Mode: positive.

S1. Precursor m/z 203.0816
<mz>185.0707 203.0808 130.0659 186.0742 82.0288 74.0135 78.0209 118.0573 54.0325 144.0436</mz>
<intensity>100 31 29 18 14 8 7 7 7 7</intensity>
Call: [M+H]+ of C11H10N2O2; best candidate, uncertain: Vasicinone, O=c1c2ccccc2nc2n1CCC2O. Observed at 712 s.
Structure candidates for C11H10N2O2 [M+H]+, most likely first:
Vasicinone, O=c1c2ccccc2nc2n1CCC2O: 0.58
none of these: 0.42
Peaks:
203.0808 = C11H11N2O2+ precursor
185.0707 = C11H9N2O+ (loss of H2O)
144.0436 = C9H6NO+ (loss of C2H5NO)
130.0659 = C9H8N+ (loss of C2H3NO2)
82.0288 = C4H4NO+ (loss of C7H7NO)

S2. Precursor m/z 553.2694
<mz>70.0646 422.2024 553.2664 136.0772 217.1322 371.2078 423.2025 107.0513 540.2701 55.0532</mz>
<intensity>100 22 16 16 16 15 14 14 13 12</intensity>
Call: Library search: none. No formula scored well. Small ions: 70.0646 C4H8N+. Observed at 708 s.

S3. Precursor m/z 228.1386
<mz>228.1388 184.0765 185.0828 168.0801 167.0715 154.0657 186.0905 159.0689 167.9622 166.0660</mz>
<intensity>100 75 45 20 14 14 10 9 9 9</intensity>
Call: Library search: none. No formula scored well. Observed at 713 s.

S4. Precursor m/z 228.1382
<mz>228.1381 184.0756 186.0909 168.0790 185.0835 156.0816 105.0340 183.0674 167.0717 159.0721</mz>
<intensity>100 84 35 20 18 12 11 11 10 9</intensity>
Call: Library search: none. Tentative formulas, best first: C15H18NO+, score 0.91. The first would be C15H17NO as [M+H]+. Assuming C15H18NO+: fragment formulas: 186.0909 C12H12NO+, 184.0756 C12H10NO+, 156.0816 C11H10N+, 105.0340 C7H5O+. Neutral losses: C3H6 to 186.0909. Observed at 712 s.

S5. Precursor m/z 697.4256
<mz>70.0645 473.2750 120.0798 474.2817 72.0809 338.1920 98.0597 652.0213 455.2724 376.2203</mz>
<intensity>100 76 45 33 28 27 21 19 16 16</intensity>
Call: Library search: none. No formula scored well. Small ions: 72.0809 C4H10N+, 70.0645 C4H8N+. Observed at 716 s.

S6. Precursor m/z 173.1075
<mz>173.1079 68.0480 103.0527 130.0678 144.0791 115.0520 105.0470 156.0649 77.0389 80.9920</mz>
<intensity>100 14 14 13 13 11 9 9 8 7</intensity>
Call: Composition C11H13N2+; not identified further. Observed at 711 s.

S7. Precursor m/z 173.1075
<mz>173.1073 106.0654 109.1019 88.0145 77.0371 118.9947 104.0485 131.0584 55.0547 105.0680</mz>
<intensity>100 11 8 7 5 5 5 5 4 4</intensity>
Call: Best ion formula, uncertain: C11H13N2+. Observed at 712 s.

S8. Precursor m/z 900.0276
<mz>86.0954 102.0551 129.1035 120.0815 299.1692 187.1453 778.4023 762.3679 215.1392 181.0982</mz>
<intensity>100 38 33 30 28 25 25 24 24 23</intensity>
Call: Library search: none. No formula scored well. Small ions: 120.0815 C8H10N+, 102.0551 C4H8NO2+. Observed at 712 s.

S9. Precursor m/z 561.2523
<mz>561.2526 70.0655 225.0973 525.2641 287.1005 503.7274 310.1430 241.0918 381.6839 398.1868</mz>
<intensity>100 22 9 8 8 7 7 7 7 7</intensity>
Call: Best ion formula, uncertain: C22H37N6O11+. This spectrum alone may not be enough to confirm it. Observed at 706 s.
Peaks:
561.2526 = C22H37N6O11+ precursor
310.1430 = C19H20NO3+
241.0918 = C8H17O8+
225.0973 = C8H17O7+
70.0655 = C4H8N+

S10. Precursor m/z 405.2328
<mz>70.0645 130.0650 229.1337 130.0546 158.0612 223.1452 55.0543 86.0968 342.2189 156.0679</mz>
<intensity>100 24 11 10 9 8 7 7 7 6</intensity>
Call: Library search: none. No formula scored well. Small ions: 130.0650 C9H8N+, 86.0968 C5H12N+, 70.0645 C4H8N+, 55.0543 C4H7+. Observed at 715 s.

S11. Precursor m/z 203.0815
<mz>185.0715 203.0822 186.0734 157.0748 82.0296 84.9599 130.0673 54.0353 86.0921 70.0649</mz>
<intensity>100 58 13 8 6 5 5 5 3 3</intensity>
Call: [M+H]+ of C11H10N2O2; best candidate, uncertain: Vasicinone, O=c1c2ccccc2nc2n1CCC2O. A better scan would help confirm this. Observed at 713 s.
Structure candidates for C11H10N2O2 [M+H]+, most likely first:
Vasicinone, O=c1c2ccccc2nc2n1CCC2O: 0.54
none of these: 0.46
Peaks:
203.0822 = C11H11N2O2+ precursor
185.0715 = C11H9N2O+ (loss of H2O)
82.0296 = C4H4NO+ (loss of C7H7NO)

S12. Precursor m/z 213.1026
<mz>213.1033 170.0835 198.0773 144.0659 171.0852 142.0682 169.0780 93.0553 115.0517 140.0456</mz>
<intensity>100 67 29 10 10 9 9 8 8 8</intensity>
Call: Composition C13H13N2O+; not identified further. A better scan would help confirm this. Observed at 719 s.

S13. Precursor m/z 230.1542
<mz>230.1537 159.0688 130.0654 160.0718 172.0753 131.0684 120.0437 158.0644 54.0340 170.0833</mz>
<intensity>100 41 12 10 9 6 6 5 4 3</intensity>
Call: Ion C15H20NO+, likely [M+H]+ of C15H19NO; structure open. A better scan would help confirm this. Observed at 716 s.
Structure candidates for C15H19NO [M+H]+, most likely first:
2-hexyl-1H-quinolin-4-one, CCCCCCc1cc(=O)c2ccccc2[nH]1 (in silico): 0.10
2-(2,3-dimethylbutyl)quinoline-4-one, CC(C)C(C)Cc1cc(=O)c2ccccc2[nH]1: 0.06
none of these: 0.84
Peaks:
230.1537 = C15H20NO+ precursor
172.0753 = C11H10NO+ (loss of C4H10)
159.0688 = C10H9NO+•
130.0654 = C9H8N+ (loss of C6H12O)
120.0437 = C7H6NO+ (loss of C8H14)
54.0340 = C3H4N+ (loss of C12H16O)

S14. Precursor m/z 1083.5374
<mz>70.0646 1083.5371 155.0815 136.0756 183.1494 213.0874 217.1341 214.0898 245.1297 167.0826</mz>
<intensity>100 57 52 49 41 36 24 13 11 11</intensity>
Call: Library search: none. No formula scored well. Small ions: 155.0815 C7H11N2O2+, 70.0646 C4H8N+. Observed at 706 s.

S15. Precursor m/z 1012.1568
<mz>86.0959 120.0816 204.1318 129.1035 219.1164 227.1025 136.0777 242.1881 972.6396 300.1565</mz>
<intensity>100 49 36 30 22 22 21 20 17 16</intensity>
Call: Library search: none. No formula scored well. Small ions: 120.0816 C8H10N+, 86.0959 C5H12N+. Observed at 719 s.

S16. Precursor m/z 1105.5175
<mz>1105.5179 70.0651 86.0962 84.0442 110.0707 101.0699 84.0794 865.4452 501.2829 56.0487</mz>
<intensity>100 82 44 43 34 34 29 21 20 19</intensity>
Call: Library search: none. No formula scored well. Small ions: 110.0707 C5H8N3+, 86.0962 C5H12N+, 84.0442 C4H6NO+, 70.0651 C4H8N+. Observed at 707 s.

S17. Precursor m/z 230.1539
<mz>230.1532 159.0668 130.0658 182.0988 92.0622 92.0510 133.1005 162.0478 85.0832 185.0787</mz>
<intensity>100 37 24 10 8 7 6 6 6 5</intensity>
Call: Ion C15H20NO+, likely [M+H]+ of C15H19NO; structure open. Observed at 715 s.

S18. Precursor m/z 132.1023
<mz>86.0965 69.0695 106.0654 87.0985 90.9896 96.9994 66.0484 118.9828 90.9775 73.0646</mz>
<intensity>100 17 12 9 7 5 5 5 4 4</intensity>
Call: Ion C6H14NO2+, likely [M+H]+ of C6H13NO2; structure open. A better scan would help confirm this. Observed at 717 s.
Structure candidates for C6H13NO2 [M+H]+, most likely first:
Isoleucine, CCC(C)C(N)C(=O)O: 0.28
Leucine, CC(C)CC(N)C(=O)O: 0.04
none of these: 0.68
Peaks:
86.0965 = C5H12N+ (loss of CH2O2)
69.0695 = C5H9+ (loss of CH5NO2)

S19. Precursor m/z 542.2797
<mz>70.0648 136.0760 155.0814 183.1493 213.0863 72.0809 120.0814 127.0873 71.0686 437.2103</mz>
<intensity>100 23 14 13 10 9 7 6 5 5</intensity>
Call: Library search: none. No formula scored well. Small ions: 136.0760 C8H10NO+, 127.0873 C6H11N2O+, 120.0814 C8H10N+, 72.0809 C4H10N+, 70.0648 C4H8N+. Observed at 706 s.

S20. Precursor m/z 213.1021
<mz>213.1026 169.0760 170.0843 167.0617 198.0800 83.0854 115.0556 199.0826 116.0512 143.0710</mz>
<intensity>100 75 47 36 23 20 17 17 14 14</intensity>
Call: Ion C13H13N2O+, likely [M+H]+ of C13H12N2O; structure open. Observed at 711 s.

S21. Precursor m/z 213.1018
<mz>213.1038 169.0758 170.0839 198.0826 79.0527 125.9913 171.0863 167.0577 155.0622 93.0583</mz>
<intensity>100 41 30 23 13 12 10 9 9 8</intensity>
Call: Ion C13H13N2O+, likely [M+H]+ of C13H12N2O; structure open. A better scan would help confirm this. Observed at 718 s.
Structure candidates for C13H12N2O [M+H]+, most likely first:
Harmine, COc1ccc2c(c1)[nH]c1c(C)nccc12: 0.35
6-Methoxyharman, COc1ccc2[nH]c3c(C)nccc3c2c1: 0.08
none of these: 0.57
Peaks:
213.1038 = C13H13N2O+ precursor
170.0839 = C11H10N2+•
169.0758 = C11H9N2+ (loss of C2H4O)
93.0583 = C6H7N+•

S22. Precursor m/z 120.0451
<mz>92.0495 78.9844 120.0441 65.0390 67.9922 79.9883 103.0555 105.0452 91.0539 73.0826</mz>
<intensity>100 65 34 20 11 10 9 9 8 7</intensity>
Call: Ion C7H6NO+, likely [M+H]+ of C7H5NO; structure open. Observed at 721 s.
Structure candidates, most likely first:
2-Aminobenzoic acid, Nc1ccccc1C(=O)O as [M+H-H2O]+: 0.08
2-Hydroxybenzonitrile, N#Cc1ccccc1O as [M+H]+: 0.03
none of these: 0.89
Peaks:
120.0441 = C7H6NO+ precursor
92.0495 = C6H6N+ (loss of CO)
65.0390 = C5H5+ (loss of C2HNO)

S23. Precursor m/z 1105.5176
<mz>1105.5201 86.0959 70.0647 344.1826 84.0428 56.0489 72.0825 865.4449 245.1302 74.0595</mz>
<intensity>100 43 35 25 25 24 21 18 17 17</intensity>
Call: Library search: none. No formula scored well. Small ions: 86.0959 C5H12N+, 74.0595 C3H8NO+, 70.0647 C4H8N+, 56.0489 C3H6N+. Observed at 707 s.

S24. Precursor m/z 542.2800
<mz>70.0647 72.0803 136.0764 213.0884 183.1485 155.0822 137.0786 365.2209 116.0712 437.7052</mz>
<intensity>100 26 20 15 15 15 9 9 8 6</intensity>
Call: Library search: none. No formula scored well. Small ions: 155.0822 C7H11N2O2+, 136.0764 C8H10NO+, 116.0712 C5H10NO2+, 72.0803 C4H10N+, 70.0647 C4H8N+. Observed at 722 s.

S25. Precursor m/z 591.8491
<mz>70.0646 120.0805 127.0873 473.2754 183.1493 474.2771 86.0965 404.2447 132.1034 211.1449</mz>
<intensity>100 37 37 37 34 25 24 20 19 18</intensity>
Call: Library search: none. No formula scored well. Small ions: 127.0873 C6H11N2O+, 120.0805 C8H10N+, 86.0965 C5H12N+, 70.0646 C4H8N+. Observed at 721 s.

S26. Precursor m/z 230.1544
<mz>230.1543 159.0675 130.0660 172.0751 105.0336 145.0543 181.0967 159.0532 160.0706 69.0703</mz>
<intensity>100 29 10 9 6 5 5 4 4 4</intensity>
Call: Ion C15H20NO+, likely [M+H]+ of C15H19NO; structure open. Class: Quinolines and derivatives. Observed at 716 s.
Structure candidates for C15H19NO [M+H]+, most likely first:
2-hexyl-1H-quinolin-4-one, CCCCCCc1cc(=O)c2ccccc2[nH]1 (in silico): 0.09
4-methoxy-2-pentylquinoline, CCCCCc1cc(OC)c2ccccc2n1: 0.04
2-(2,3-dimethylbutyl)quinoline-4-one, CC(C)C(C)Cc1cc(=O)c2ccccc2[nH]1: 0.04
none of these: 0.83
Peaks:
230.1543 = C15H20NO+ precursor
172.0751 = C11H10NO+ (loss of C4H10)
159.0675 = C10H9NO+•
130.0660 = C9H8N+ (loss of C6H12O)
105.0336 = C7H5O+ (loss of C8H15N)
69.0703 = C5H9+ (loss of C10H11NO)

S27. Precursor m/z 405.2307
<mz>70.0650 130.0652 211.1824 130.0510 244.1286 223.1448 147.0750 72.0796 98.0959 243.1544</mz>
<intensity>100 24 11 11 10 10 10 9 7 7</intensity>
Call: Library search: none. No formula scored well. Small ions: 130.0652 C9H8N+, 98.0959 C6H12N+, 70.0650 C4H8N+. Observed at 716 s.

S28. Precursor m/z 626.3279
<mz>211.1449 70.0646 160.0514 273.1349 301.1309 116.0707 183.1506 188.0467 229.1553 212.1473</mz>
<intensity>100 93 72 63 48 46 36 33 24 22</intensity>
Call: Best ion formula, uncertain: C31H44N7O7+. A better scan would help confirm this. Observed at 709 s.
Peaks:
273.1349 = C14H17N4O2+
229.1553 = C11H21N2O3+
211.1449 = C11H19N2O2+
188.0467 = C11H8O3+•
160.0514 = C8H6N3O+
116.0707 = C5H10NO2+
70.0646 = C4H8N+

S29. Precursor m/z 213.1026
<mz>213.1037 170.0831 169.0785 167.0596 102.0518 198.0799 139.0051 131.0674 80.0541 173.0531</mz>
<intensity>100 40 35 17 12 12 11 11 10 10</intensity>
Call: Ion C13H13N2O+, likely [M+H]+ of C13H12N2O; structure open. Observed at 713 s.

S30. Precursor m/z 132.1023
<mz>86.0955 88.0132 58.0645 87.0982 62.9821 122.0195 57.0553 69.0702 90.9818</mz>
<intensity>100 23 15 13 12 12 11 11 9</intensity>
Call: Composition C6H14NO2+; not identified further. A better scan would help confirm this. Observed at 713 s.

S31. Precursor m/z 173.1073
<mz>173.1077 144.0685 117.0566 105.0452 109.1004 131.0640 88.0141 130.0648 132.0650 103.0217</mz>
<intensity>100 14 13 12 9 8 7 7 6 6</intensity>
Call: Best ion formula, uncertain: C11H13N2+. A better scan would help confirm this. Observed at 711 s.

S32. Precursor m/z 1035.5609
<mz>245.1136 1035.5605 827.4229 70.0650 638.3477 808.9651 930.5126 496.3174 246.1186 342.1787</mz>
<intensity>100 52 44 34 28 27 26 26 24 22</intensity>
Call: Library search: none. No formula scored well. Small ions: 70.0650 C4H8N+. Observed at 706 s.

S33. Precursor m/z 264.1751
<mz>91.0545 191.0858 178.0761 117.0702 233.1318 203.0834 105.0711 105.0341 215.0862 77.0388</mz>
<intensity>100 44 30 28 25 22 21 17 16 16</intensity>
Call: [M+H]+ of C19H21N; best candidate, uncertain: Nortriptyline, CNCCC=C1c2ccccc2CCc2ccccc21. Observed at 707 s.

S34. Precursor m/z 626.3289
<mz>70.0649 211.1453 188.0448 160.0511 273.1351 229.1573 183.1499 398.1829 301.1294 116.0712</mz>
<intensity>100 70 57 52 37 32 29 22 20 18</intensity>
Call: Ion C31H44N7O7+, likely [M+H]+ of C31H43N7O7; structure open. A better scan would help confirm this. Observed at 708 s.
Peaks:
398.1829 = C20H24N5O4+
273.1351 = C14H17N4O2+
229.1573 = C14H19N3+•
211.1453 = C11H19N2O2+
188.0448 = C9H6N3O2+
183.1499 = C10H19N2O+
160.0511 = C8H6N3O+
116.0712 = C5H10NO2+
70.0649 = C4H8N+

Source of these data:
Species: Pseudomonas aeruginosa
Instrument: timsTOF Pro
This injection: extract: methanol; strain: isolate F2059; medium: LB medium; material: bacterial cell pellet; time: grown to OD600 about 2; method: reversed-phase C18 LC-MS, ESI positive, timsTOF Pro
Title: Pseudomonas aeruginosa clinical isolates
